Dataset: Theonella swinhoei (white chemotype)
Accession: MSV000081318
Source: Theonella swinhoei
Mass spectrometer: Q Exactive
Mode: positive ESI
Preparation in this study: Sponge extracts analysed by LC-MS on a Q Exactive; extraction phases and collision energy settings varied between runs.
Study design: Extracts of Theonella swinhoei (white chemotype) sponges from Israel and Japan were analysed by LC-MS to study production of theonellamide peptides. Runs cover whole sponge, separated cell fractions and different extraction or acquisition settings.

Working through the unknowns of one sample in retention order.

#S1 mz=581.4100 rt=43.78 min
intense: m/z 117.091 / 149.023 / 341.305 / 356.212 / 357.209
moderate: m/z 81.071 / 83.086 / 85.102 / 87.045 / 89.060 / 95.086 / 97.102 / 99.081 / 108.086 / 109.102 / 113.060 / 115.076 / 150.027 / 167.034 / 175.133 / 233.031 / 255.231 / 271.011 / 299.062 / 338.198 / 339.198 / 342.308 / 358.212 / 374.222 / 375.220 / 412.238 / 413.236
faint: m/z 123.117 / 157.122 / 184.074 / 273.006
Low-mass fragments fit 117.091 C6H13O2+, 115.076 C6H11O2+, 113.060 C6H9O2+, 109.102 C8H13+, 99.081 C6H11O+, 97.102 C7H13+, 95.086 C7H11+, 89.060 C4H9O2+, 87.045 C4H7O2+, 85.102 C6H13+, 83.086 C6H11+, 81.071 C6H9+.

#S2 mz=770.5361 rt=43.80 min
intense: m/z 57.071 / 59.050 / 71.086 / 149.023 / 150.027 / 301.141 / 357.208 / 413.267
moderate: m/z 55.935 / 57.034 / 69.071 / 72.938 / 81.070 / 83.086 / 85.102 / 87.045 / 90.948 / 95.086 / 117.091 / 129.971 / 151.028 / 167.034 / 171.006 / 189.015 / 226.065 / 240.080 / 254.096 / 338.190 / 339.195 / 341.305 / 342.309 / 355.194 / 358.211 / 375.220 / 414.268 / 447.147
Low-mass fragments fit 95.086 C7H11+, 87.045 C4H7O2+, 85.102 C6H13+, 83.086 C6H11+, 81.070 C6H9+, 71.086 C5H11+, 69.071 C5H9+, 59.050 C3H7O+, 57.071 C4H9+.

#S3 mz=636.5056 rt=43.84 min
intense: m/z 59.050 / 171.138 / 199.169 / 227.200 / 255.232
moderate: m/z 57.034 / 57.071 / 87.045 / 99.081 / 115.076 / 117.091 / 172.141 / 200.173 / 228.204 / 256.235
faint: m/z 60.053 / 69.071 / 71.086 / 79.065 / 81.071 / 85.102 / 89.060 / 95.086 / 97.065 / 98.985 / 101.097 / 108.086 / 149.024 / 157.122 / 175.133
Low-mass fragments fit 117.091 C6H13O2+, 115.076 C6H11O2+, 99.081 C6H11O+, 87.045 C4H7O2+, 59.050 C3H7O+, 57.071 C4H9+, 57.034 C3H5O+.

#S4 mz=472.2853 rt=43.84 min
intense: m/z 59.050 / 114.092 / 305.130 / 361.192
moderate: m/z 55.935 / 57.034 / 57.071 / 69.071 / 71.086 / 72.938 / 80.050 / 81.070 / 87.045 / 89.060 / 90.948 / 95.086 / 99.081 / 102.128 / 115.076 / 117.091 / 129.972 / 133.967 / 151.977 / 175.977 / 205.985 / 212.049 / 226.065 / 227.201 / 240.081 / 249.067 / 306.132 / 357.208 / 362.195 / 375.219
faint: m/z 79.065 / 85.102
Low-mass fragments fit 117.091 C6H13O2+, 115.076 C6H11O2+, 114.092 C6H12NO+, 102.128 C6H16N+, 99.081 C6H11O+, 95.086 C7H11+, 89.060 C4H9O2+, 87.045 C4H7O2+, 81.070 C6H9+, 80.050 C5H6N+, 71.086 C5H11+, 69.071 C5H9+, 59.050 C3H7O+, 57.071 C4H9+, 57.034 C3H5O+.

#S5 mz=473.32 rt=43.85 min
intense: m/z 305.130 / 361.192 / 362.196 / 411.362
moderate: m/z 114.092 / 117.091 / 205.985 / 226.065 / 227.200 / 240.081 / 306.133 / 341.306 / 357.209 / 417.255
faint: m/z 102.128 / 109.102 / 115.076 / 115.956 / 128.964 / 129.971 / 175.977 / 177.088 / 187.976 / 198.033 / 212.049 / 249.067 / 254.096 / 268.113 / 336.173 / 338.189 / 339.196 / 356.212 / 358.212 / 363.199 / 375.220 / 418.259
Low-mass fragments fit 117.091 C6H13O2+, 114.092 C6H12NO+.

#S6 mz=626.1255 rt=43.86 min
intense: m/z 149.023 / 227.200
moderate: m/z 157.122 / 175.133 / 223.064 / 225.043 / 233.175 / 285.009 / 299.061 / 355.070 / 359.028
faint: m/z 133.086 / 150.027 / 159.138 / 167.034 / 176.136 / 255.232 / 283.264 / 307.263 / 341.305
Likely siloxane background ion. (p = 0.95)

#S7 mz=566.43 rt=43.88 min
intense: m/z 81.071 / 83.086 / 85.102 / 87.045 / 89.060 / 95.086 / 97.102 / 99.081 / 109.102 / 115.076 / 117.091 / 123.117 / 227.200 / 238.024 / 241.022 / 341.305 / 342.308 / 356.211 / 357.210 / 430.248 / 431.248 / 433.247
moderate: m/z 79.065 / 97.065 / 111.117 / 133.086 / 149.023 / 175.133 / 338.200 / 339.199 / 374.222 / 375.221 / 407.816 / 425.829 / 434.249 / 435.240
Low-mass fragments fit 123.117 C9H15+, 117.091 C6H13O2+, 115.076 C6H11O2+, 111.117 C8H15+, 109.102 C8H13+, 99.081 C6H11O+, 97.102 C7H13+, 97.065 C6H9O+, 95.086 C7H11+, 89.060 C4H9O2+, 87.045 C4H7O2+, 85.102 C6H13+, 83.086 C6H11+, 81.071 C6H9+.

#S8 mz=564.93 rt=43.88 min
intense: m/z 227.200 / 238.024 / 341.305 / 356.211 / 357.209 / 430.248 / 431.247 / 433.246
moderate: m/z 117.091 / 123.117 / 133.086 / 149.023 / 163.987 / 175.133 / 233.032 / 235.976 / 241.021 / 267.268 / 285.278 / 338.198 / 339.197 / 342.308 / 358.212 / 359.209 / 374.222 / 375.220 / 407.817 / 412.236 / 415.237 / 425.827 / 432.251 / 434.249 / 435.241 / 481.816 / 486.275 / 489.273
Low-mass fragments fit 123.117 C9H15+, 117.091 C6H13O2+.

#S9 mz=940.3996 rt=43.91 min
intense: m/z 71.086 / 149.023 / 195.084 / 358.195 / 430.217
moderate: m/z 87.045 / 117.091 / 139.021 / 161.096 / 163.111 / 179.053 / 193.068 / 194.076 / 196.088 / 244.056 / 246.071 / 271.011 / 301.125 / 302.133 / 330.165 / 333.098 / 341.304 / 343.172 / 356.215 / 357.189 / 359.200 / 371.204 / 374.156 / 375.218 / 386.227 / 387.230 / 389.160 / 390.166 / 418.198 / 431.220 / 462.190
Low-mass fragments fit 117.091 C6H13O2+, 87.045 C4H7O2+, 71.086 C5H11+.

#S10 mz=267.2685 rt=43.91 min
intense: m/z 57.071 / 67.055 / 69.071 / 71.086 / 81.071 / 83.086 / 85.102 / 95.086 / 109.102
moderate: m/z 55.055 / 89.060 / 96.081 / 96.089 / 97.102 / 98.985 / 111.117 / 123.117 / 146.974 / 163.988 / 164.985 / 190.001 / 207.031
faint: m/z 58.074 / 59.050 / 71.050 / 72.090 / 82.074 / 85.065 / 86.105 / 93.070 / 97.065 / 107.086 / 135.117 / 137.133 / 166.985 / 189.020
Low-mass fragments fit 123.117 C9H15+, 111.117 C8H15+, 109.102 C8H13+, 97.102 C7H13+, 95.086 C7H11+, 85.102 C6H13+, 83.086 C6H11+, 81.071 C6H9+, 71.086 C5H11+, 69.071 C5H9+, 67.055 C5H7+, 57.071 C4H9+, 55.055 C4H7+.

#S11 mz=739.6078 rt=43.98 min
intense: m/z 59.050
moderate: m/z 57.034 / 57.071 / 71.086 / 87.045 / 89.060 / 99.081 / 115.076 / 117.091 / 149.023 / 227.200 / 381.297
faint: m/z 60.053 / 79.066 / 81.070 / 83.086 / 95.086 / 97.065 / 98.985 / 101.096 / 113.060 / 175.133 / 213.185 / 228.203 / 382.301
Low-mass fragments fit 117.091 C6H13O2+, 115.076 C6H11O2+, 99.081 C6H11O+, 89.060 C4H9O2+, 87.045 C4H7O2+, 71.086 C5H11+, 59.050 C3H7O+, 57.071 C4H9+, 57.034 C3H5O+.

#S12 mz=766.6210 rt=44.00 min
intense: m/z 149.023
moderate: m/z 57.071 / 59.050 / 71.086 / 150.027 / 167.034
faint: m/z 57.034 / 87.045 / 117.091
Low-mass fragments fit 71.086 C5H11+, 59.050 C3H7O+, 57.071 C4H9+.

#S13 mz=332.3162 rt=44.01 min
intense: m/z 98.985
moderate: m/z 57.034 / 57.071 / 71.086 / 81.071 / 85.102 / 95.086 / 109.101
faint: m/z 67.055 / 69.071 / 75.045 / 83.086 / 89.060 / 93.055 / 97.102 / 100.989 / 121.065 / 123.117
Low-mass fragments fit 109.101 C8H13+, 95.086 C7H11+, 85.102 C6H13+, 81.071 C6H9+, 71.086 C5H11+, 57.071 C4H9+, 57.034 C3H5O+.

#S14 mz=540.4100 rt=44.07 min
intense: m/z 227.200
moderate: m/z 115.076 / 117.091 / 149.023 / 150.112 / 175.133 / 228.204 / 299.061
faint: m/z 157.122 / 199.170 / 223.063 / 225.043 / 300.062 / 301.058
Low-mass fragments fit 117.091 C6H13O2+, 115.076 C6H11O2+.

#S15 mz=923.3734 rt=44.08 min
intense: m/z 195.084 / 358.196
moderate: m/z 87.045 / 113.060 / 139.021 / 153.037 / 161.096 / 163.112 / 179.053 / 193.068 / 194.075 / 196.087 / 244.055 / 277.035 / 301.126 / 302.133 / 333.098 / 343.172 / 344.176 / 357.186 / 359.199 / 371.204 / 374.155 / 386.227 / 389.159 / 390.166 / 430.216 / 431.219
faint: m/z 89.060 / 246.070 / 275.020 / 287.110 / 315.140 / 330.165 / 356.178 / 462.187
Low-mass fragments fit 113.060 C6H9O2+, 87.045 C4H7O2+.

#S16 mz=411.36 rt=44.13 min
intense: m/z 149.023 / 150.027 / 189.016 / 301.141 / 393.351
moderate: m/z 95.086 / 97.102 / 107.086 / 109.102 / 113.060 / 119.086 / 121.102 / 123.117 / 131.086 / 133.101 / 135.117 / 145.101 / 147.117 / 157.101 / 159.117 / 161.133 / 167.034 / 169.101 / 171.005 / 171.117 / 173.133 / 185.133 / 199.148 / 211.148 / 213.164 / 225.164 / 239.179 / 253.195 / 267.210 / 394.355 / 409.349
Low-mass fragments fit 173.133 C13H17+, 171.117 C13H15+, 145.101 C11H13+, 131.086 C10H11+, 123.117 C9H15+, 121.102 C9H13+, 119.086 C9H11+, 113.060 C6H9O2+, 109.102 C8H13+, 107.086 C8H11+, 97.102 C7H13+, 95.086 C7H11+.
